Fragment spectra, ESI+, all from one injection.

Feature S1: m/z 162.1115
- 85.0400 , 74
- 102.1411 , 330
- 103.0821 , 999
Best ion formula, uncertain: C7H16NO3+. This scan alone may not settle the call. Much of the strong signal is not assigned to this ion. Elutes at 127 s.

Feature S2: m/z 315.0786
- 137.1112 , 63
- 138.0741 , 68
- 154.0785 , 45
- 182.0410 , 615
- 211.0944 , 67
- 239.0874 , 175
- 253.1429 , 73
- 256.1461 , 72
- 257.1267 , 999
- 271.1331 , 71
Best ion formula, uncertain: C10H16N2NaO8+. This scan alone may not settle the call. Much of the strong signal is not assigned to this ion. Elutes at 127 s.

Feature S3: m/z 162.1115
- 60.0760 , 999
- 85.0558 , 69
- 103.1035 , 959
Best ion formula, uncertain: C7H16NO3+. This scan alone may not settle the call. Much of the strong signal is not assigned to this ion. Elutes at 127 s.

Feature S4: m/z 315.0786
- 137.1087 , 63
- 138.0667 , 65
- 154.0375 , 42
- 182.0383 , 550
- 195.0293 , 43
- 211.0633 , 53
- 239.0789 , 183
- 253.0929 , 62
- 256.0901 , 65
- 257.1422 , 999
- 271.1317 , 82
Best ion formula, uncertain: C10H16N2NaO8+. This scan alone may not settle the call. Much of the strong signal is not assigned to this ion. Elutes at 128 s.

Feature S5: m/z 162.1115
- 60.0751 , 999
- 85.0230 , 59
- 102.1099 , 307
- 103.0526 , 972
Best ion formula, uncertain: C7H16NO3+. This scan alone may not settle the call. Much of the strong signal is not assigned to this ion. Elutes at 128 s.

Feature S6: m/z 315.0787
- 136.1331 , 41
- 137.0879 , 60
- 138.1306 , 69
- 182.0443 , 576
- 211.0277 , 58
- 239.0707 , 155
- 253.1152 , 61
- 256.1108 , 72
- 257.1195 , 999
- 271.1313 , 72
Best ion formula, uncertain: C10H16N2NaO8+. This scan alone may not settle the call. Much of the strong signal is not assigned to this ion. Elutes at 129 s.

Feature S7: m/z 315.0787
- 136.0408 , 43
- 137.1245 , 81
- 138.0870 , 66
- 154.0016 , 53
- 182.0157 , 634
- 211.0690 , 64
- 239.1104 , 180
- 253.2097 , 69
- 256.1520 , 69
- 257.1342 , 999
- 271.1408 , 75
Best ion formula, uncertain: C10H16N2NaO8+. This scan alone may not settle the call. Much of the strong signal is not assigned to this ion. Elutes at 130 s.

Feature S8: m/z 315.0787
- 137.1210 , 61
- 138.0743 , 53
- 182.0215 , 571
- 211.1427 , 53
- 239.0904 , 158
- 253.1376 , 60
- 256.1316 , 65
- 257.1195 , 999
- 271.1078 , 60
Best ion formula, uncertain: C10H16N2NaO8+. This scan alone may not settle the call. Much of the strong signal is not assigned to this ion. Elutes at 131 s.

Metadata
Source: Homo sapiens
Mass spectrometer: LTQ Orbitrap Velos (Thermo Scientific)
This injection: material: maternal plasma
Data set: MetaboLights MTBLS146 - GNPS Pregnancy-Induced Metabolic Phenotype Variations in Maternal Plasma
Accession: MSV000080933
